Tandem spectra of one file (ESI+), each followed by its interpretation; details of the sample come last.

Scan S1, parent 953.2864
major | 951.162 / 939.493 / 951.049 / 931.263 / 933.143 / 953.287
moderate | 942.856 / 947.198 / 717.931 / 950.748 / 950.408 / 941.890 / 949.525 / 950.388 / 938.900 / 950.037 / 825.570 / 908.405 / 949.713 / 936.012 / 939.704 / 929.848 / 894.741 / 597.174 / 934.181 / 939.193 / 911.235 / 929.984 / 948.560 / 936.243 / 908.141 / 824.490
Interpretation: Likely multiply charged ion. This ion alone may not settle the call. Confidence 0.90. The spectrum may be mixed. tR 7.5 min. CE 15.

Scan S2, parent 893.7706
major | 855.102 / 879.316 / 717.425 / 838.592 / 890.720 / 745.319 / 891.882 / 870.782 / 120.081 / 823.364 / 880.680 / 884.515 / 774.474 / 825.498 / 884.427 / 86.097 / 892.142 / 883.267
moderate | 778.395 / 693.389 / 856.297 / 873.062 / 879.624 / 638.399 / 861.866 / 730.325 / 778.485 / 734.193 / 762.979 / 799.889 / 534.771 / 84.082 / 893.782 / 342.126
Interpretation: Formula: undetermined. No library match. The spectrum may be mixed. tR 7.5 min. CE 15.

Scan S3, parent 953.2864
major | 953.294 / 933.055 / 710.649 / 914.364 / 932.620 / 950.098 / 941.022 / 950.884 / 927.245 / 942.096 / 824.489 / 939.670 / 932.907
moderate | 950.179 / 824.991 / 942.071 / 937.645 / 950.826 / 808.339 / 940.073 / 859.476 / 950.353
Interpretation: Likely multiply charged ion. This ion alone may not settle the call. Confidence 0.90. The spectrum may be mixed. tR 7.5 min. CE 15.

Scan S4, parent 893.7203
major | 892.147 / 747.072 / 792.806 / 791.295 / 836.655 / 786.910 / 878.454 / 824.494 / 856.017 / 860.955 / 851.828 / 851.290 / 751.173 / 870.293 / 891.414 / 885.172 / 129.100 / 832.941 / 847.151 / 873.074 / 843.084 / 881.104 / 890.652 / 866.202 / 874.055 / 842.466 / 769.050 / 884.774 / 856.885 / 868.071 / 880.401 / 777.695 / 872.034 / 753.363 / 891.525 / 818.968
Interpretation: Likely multiply charged ion. This ion alone may not settle the call. Confidence 0.90. The spectrum may be mixed. tR 7.5 min. CE 15.

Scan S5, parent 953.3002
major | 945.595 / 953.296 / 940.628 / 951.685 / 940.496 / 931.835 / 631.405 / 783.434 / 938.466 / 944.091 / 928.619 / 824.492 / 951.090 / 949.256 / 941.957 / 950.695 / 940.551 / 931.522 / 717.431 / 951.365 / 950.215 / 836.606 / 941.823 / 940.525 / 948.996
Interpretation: Likely multiply charged ion. This ion alone may not settle the call. Confidence 0.90. The spectrum may be mixed. tR 7.5 min. CE 15.

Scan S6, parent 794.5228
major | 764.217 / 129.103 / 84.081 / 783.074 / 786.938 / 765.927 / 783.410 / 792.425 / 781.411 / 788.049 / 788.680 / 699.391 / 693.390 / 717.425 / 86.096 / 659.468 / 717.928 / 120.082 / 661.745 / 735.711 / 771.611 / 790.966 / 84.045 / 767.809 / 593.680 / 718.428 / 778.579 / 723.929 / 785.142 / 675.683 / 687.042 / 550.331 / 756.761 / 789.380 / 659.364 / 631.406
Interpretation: Likely multiply charged ion. This ion alone may not settle the call. Confidence 0.90. The spectrum may be mixed. tR 7.5 min. CE 15.

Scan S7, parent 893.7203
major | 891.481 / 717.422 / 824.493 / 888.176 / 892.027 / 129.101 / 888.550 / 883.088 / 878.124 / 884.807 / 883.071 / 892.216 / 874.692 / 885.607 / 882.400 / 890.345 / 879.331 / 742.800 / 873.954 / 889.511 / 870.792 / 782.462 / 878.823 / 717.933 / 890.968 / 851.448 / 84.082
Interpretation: Likely multiply charged ion. This ion alone may not settle the call. Confidence 0.90. The spectrum may be mixed. tR 7.5 min. CE 15.

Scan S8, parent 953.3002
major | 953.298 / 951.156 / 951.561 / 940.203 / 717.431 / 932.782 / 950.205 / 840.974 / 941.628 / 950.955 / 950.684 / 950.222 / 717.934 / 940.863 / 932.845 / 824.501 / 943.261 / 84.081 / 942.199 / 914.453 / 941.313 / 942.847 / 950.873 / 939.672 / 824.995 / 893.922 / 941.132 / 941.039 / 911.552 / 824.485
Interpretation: Likely multiply charged ion. This ion alone may not settle the call. Confidence 0.90. The spectrum may be mixed. tR 7.5 min. CE 15.

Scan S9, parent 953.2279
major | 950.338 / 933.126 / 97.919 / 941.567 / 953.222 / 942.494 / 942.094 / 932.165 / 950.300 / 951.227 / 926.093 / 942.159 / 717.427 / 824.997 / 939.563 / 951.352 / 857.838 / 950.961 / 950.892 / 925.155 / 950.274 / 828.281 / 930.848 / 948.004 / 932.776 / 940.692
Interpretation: Likely multiply charged ion. This ion alone may not settle the call. Confidence 0.90. The spectrum may be mixed. tR 7.6 min. CE 15.

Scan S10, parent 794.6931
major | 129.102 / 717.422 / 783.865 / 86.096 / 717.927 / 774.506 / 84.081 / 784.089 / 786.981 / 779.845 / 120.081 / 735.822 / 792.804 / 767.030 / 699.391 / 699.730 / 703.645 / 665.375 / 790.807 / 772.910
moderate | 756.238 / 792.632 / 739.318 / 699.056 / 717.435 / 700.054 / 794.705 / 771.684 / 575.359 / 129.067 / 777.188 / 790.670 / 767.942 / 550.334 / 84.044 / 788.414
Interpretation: Formula: undetermined. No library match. The spectrum may be mixed. tR 7.6 min. CE 15.

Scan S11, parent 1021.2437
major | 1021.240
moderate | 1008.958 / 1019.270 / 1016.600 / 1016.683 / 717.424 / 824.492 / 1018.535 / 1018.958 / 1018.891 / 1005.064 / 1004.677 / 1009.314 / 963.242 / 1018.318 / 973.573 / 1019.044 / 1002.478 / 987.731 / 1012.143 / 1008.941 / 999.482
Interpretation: Likely multiply charged ion. This ion alone may not settle the call. Confidence 0.90. The spectrum may be mixed. tR 7.6 min. CE 15.

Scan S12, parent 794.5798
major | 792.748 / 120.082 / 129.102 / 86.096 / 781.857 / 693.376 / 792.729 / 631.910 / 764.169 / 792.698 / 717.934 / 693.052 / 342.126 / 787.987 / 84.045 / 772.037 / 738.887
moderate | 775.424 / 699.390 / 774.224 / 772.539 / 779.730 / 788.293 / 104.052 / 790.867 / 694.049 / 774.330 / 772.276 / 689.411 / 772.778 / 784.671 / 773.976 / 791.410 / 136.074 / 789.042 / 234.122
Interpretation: Likely multiply charged ion. This ion alone may not settle the call. Confidence 0.90. The spectrum may be mixed. tR 7.6 min. CE 15.

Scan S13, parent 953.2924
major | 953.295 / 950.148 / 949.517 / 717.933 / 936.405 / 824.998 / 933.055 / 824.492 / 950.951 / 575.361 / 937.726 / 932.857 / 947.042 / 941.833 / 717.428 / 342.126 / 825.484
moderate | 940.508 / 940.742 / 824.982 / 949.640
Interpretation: Likely multiply charged ion. This ion alone may not settle the call. Confidence 0.90. The spectrum may be mixed. tR 7.6 min. CE 15.

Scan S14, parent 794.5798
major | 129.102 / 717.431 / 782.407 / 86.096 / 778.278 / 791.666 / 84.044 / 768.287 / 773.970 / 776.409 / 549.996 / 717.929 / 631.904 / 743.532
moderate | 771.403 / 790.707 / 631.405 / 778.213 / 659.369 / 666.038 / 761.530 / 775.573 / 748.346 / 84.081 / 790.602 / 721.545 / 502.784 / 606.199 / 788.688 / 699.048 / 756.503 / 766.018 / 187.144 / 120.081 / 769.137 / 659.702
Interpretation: Likely multiply charged ion. This ion alone may not settle the call. Confidence 0.90. The spectrum may be mixed. tR 7.6 min. CE 15.

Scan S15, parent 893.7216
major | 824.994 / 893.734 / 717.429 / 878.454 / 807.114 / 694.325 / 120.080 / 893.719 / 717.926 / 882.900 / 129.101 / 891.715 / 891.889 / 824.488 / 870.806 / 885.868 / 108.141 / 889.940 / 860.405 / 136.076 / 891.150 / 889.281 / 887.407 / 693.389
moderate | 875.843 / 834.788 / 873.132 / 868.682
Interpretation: Likely multiply charged ion. This ion alone may not settle the call. Confidence 0.90. The spectrum may be mixed. tR 7.6 min. CE 15.

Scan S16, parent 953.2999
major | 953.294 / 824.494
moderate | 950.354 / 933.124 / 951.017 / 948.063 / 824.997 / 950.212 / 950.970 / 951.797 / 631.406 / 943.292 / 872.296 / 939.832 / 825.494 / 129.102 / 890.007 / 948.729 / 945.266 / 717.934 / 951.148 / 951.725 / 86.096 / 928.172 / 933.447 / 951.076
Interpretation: Likely multiply charged ion. This ion alone may not settle the call. Confidence 0.90. The spectrum may be mixed. tR 7.6 min. CE 15.

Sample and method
MS platform: Waters SYNAPT G2-S
